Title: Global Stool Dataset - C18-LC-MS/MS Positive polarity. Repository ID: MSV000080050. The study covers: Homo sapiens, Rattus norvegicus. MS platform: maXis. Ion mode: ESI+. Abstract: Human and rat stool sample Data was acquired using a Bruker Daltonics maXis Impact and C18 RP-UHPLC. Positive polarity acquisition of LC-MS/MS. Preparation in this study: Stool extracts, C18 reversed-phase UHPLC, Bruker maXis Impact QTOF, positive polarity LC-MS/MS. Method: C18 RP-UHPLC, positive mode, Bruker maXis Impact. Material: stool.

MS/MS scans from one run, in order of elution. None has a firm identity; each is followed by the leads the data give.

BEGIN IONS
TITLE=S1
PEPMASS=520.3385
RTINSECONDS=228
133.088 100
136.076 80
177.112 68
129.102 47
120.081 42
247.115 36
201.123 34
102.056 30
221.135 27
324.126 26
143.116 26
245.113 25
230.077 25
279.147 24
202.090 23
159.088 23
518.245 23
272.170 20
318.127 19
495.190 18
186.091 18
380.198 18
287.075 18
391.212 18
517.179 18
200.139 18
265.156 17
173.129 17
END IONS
By mass alone: 136.076 C8H10NO+, 120.081 C8H10N+, 102.056 C4H8NO2+. Often a marker: 136.076 (tyrosine immonium), 120.081 (phenylalanine immonium); isomers are possible. No formula scored well. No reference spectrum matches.

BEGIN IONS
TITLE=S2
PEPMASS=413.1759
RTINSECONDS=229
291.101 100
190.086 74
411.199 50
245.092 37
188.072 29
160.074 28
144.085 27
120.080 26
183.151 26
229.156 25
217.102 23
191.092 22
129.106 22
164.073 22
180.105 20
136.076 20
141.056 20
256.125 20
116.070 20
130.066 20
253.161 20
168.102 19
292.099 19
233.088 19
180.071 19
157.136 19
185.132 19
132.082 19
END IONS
By mass alone: 132.082 C9H10N+, 130.066 C9H8N+, 116.070 C5H10NO2+. Often a marker: 130.066 (indole methylene); isomers are possible. No formula scored well. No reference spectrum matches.

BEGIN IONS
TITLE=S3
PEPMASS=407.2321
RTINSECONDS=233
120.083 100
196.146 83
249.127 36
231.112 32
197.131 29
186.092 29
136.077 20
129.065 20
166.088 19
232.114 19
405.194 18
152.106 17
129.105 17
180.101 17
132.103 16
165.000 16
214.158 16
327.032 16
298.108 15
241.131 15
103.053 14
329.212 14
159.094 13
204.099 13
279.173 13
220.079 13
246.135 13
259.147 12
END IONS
Ion formula probably C20H31N4O5+. This scan alone may not settle the call.
Annotated peaks: 103.053 C8H7+; 129.065 C5H9N2O2+; 132.103 C6H14NO2+; 152.106 C9H14NO+; 180.101 C10H14NO2+; 186.092 C12H12NO+; 197.131 C15H17+; 214.158 C15H20N+; 231.112 C13H15N2O2+; 241.131 C15H17N2O+; 246.135 C11H20NO5+; 249.127 C18H17O+

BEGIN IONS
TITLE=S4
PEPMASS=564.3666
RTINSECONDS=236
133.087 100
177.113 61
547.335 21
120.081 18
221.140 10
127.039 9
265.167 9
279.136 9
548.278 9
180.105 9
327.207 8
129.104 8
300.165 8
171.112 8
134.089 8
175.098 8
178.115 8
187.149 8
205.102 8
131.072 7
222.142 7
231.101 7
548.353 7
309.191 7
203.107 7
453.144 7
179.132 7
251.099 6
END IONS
By mass alone: 120.081 C8H10N+. Often a marker: 120.081 (phenylalanine immonium); isomers are possible. No formula scored well. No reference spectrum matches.

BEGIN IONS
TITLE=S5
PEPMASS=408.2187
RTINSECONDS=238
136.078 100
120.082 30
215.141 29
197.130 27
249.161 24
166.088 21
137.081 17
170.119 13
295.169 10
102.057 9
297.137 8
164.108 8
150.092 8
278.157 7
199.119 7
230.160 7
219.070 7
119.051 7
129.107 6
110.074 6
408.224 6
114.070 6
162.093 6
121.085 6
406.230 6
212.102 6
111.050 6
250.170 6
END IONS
By mass alone: 150.092 C9H12NO+. No formula scored well. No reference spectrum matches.

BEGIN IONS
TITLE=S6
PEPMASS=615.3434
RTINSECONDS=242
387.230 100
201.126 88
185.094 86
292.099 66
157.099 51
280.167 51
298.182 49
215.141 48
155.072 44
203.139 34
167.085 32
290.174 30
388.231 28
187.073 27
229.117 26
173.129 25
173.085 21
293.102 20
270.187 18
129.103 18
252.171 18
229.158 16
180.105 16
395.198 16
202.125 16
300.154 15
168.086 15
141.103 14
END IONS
By mass alone: 141.103 C7H13N2O+, 129.103 C6H13N2O+. No formula scored well. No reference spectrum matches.

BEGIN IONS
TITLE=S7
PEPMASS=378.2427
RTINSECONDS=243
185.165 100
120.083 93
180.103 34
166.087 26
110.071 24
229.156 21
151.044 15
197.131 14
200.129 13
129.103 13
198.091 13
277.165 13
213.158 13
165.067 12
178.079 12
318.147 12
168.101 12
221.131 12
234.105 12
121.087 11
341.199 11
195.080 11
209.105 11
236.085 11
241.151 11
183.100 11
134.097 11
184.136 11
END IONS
Ion formula probably C22H36NO2S+. This scan alone may not settle the call.

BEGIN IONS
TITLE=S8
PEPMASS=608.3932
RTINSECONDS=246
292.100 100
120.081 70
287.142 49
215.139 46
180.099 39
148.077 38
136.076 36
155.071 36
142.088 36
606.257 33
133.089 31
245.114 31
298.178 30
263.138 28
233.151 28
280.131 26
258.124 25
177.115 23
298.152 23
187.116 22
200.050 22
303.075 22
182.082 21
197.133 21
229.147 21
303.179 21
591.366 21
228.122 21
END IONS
Neutral losses: NH3 to 591.366. By mass alone: 120.081 C8H10N+. Often a marker: 120.081 (phenylalanine immonium); isomers are possible. No formula scored well. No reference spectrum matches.
